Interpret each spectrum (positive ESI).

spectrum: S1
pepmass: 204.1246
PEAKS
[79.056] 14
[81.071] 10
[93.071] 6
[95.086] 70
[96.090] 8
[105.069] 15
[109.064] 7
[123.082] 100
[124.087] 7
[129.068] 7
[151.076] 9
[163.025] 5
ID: Ion C9H18NO4+, likely [M+NH4]+ of C9H14O4; structure open. This scan alone may not settle the call. It comes off at 2.7 min.
Peak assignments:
79.056 C6H7+
81.071 C6H9+
93.071 C7H9+
95.086 C7H11+
105.069 C8H9+ (CH9NO4 lost)
109.064 C7H9O+ (C2H9NO3 lost)
123.082 C8H11O+ (CH7NO3 lost)
151.076 C9H11O2+ (2 H2O + NH3 lost)

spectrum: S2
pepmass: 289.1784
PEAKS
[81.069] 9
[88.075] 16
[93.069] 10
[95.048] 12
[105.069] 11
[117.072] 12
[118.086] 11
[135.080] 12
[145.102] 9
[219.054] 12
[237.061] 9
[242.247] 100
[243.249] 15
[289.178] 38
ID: By mass alone: 118.086 C5H12NO2+, 88.075 C4H10NO+. Formula: undetermined. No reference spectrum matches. It comes off at 5.4 min.

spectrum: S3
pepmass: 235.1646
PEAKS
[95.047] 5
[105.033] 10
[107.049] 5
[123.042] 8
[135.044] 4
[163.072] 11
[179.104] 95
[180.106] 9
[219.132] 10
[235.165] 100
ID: Neutral losses: C4H8 to 179.104. Candidate ion formulas, none certain: C10H23N2O4+ (78% of fragment height). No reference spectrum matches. It comes off at 6.5 min.

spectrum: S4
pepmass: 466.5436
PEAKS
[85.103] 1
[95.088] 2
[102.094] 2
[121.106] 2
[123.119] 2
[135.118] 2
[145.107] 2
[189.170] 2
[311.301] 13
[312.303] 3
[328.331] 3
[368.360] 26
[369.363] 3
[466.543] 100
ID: By mass alone: 123.119 C9H15+, 95.088 C7H11+, 85.103 C6H13+. Formula: undetermined. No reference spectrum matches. It comes off at 8.7 min.

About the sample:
Organism: Homo sapiens
MS platform: maXis
Preparation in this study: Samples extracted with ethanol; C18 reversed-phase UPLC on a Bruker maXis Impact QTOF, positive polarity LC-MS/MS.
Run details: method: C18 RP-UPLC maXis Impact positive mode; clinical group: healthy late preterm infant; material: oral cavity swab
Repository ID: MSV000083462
